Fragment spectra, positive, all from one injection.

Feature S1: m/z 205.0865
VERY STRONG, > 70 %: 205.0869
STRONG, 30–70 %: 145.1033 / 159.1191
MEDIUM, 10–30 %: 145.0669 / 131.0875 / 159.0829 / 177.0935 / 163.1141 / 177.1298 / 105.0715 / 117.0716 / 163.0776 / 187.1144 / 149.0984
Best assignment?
No confident formula. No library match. It comes off at 6.2 min.

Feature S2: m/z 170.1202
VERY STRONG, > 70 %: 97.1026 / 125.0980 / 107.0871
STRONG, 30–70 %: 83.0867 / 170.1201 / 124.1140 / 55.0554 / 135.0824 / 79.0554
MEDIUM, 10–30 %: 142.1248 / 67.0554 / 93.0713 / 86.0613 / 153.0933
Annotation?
Precursor loses CO to 142.1248, H2O + NH3 to 135.0824, CH3NO to 125.0980, CH2O2 to 124.1140. No confident formula. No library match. It comes off at 6.3 min.

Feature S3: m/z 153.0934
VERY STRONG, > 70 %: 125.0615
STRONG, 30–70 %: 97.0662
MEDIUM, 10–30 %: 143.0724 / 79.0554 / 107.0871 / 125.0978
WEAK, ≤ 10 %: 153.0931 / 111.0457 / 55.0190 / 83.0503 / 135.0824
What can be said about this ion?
Precursor loses CO to 125.0978, C2H4 to 125.0615, CH2O2 to 107.0871. No confident formula. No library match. It comes off at 6.3 min.

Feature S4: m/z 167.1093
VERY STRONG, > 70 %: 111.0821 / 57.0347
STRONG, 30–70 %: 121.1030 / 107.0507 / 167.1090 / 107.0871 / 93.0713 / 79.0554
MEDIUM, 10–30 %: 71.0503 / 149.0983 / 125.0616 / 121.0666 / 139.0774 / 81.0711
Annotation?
Precursor loses H2O to 149.0983, C3H6 to 125.0616, CH2O2 to 121.1030, C2H4O2 to 107.0871. No confident formula. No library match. It comes off at 6.6 min.

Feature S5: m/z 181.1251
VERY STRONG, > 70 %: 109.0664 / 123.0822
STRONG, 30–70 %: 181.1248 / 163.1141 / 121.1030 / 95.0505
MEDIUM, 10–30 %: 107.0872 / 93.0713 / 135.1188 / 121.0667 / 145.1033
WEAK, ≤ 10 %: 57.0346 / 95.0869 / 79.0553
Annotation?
Precursor loses H2O to 163.1141, 2 H2O to 145.1033, CH2O2 to 135.1188, C2H4O2 to 121.1030. No confident formula. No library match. It comes off at 6.6 min.

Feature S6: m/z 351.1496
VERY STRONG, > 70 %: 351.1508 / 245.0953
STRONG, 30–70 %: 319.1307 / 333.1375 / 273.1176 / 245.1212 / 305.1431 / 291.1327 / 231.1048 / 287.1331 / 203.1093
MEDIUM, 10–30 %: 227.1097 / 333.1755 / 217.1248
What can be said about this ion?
Likely metal adduct ion. (p = 0.53). It comes off at 6.8 min.

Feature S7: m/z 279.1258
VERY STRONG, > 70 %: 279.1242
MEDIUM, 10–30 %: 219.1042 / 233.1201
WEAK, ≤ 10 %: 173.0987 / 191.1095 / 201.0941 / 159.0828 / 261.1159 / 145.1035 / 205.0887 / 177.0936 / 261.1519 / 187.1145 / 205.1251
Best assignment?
Precursor loses H2O to 261.1159, CH2O2 to 233.1201, C2H4O2 to 219.1042, C2H2O3 to 205.1251. Candidate ion formulas, none certain: C12H23O5S+ (score 0.80, explains 59%). Top candidate: [M+H]+ of C12H22O5S. Under C12H23O5S+: fragment formulas: 261.1159 C12H21O4S+, 233.1201 C11H21O3S+, 219.1042 C10H19O3S+, 205.1251 C10H21O2S+, 205.0887 C9H17O3S+, 201.0941 C10H17O2S+, 191.1095 C9H19O2S+, 187.1145 C10H19OS+, 177.0936 C8H17O2S+, 173.0987 C9H17OS+, 159.0828 C8H15OS+, 145.1035 C8H17S+. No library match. It comes off at 6.9 min.

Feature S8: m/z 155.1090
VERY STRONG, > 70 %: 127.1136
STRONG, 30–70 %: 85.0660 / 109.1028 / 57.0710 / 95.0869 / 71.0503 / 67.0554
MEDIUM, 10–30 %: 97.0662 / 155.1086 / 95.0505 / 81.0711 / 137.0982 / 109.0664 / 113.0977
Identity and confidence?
Precursor loses H2O to 137.0982, CO to 127.1136, CH2O2 to 109.1028, C2H4O2 to 95.0869. No confident formula. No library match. It comes off at 7.0 min.

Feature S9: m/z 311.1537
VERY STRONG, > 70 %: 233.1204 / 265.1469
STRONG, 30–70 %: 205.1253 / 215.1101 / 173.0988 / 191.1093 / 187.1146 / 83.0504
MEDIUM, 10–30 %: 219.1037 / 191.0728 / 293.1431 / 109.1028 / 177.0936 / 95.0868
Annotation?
Precursor loses H2O to 293.1431, CH2O2 to 265.1469. No confident formula. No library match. It comes off at 7.1 min.

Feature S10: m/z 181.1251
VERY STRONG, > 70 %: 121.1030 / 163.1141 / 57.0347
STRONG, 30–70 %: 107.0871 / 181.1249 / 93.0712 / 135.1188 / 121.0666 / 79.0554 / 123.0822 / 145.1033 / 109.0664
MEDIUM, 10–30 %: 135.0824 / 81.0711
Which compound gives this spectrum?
Precursor loses H2O to 163.1141, 2 H2O to 145.1033, CH2O2 to 135.1188, C2H4O2 to 121.1030. No confident formula. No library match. It comes off at 7.1 min.

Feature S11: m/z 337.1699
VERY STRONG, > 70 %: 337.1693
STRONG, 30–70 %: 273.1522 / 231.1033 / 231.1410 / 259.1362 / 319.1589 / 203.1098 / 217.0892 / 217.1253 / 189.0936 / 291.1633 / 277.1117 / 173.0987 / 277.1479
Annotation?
Likely calcium adduct ion: CaC14H32NO3Cl+. (p = 0.60). It comes off at 7.1 min.

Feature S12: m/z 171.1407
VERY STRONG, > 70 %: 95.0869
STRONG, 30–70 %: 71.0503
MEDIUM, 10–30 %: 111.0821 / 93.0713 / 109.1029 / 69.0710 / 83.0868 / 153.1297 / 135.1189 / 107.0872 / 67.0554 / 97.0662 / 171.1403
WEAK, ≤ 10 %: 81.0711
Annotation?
Precursor loses H2O to 153.1297, 2 H2O to 135.1189. No confident formula. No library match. It comes off at 7.2 min.

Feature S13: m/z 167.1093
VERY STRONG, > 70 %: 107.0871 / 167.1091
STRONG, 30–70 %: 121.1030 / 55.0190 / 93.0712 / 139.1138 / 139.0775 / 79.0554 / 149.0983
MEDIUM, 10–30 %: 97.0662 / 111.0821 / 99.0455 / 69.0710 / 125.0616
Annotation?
Precursor loses CO to 139.1138, C2H4 to 139.0775, CH2O2 to 121.1030, C2H4O2 to 107.0871. No confident formula. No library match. It comes off at 7.3 min.

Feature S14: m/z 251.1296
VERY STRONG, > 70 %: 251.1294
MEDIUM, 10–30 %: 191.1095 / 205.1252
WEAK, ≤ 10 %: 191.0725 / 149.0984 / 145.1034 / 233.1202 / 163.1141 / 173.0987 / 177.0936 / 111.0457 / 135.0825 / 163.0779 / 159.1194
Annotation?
Precursor loses CH2O2 to 205.1252, C2H4O2 to 191.1095. No confident formula. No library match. It comes off at 7.4 min.

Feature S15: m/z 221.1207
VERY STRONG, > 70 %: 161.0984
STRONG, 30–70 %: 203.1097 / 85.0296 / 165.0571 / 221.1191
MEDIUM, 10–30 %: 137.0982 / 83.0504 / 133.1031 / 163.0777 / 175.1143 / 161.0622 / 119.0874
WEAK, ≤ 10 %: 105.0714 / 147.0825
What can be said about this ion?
Precursor loses H2O to 203.1097, CH2O2 to 175.1143, C4H8 to 165.0571, C2H4O2 to 161.0984. No confident formula. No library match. It comes off at 7.4 min.

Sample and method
Source given for the study: environmental samples
Run details: method: laboratory 16; extract: PPL solid-phase extraction; material: marine dissolved organic matter, PPL extract
Project: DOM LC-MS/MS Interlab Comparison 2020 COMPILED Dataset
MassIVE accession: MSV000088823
